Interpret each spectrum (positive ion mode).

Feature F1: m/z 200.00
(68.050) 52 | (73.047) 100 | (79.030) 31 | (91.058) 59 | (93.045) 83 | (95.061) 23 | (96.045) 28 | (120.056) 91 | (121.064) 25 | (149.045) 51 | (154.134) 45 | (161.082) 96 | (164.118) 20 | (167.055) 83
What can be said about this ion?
Reads as siloxane background ion. This scan alone may not settle the call. Confidence 0.93. RT 15.9 min.

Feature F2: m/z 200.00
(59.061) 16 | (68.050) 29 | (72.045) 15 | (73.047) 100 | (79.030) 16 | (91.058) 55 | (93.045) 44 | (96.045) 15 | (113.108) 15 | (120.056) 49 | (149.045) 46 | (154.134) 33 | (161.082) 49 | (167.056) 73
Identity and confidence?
Reads as siloxane background ion. Confidence 0.95. RT 16.0 min.

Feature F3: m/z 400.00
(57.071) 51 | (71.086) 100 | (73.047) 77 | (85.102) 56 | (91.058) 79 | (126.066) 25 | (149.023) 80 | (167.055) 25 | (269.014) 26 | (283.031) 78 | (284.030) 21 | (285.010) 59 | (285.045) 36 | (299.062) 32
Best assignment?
Fragments with one fitting formula: 126.066 C5H8N3O+, 85.102 C6H13+, 71.086 C5H11+. No formula scored well. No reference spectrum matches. RT 15.9 min.

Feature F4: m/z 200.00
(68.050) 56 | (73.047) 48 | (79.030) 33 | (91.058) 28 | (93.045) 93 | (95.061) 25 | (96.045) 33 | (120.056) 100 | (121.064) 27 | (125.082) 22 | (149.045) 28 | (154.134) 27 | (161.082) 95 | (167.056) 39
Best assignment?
Reads as siloxane background ion. This scan alone may not settle the call. Confidence 0.93. RT 15.9 min.

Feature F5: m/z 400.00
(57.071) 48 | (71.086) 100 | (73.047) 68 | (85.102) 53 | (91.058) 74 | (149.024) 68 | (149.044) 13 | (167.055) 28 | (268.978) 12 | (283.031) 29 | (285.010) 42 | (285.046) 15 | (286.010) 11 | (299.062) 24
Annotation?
Fragments with one fitting formula: 85.102 C6H13+, 71.086 C5H11+. No formula scored well. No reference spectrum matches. RT 16.0 min.

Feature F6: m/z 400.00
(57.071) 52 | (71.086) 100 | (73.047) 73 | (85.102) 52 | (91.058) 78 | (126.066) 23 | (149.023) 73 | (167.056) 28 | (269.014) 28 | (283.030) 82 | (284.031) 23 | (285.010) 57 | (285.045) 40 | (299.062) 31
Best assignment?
Fragments with one fitting formula: 126.066 C5H8N3O+, 85.102 C6H13+, 71.086 C5H11+. No formula scored well. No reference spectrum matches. RT 15.9 min.

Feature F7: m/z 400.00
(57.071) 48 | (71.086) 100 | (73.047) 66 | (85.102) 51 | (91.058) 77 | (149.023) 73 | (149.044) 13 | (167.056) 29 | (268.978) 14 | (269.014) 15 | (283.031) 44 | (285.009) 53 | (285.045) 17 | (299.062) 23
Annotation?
Fragments with one fitting formula: 85.102 C6H13+, 71.086 C5H11+. No formula scored well. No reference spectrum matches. RT 15.9 min.

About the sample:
Acquired on: Q Exactive HF
Preparation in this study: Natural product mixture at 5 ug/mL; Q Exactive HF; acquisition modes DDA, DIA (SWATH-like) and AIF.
Material: mixture of natural product standards
Run type: standard
Dose: 5 ug/mL
Method: data-independent acquisition (DIA/SWATH), Q Exactive HF
Title: DDA, DIA and AIF comparison of a mixture of Natural Products.
MassIVE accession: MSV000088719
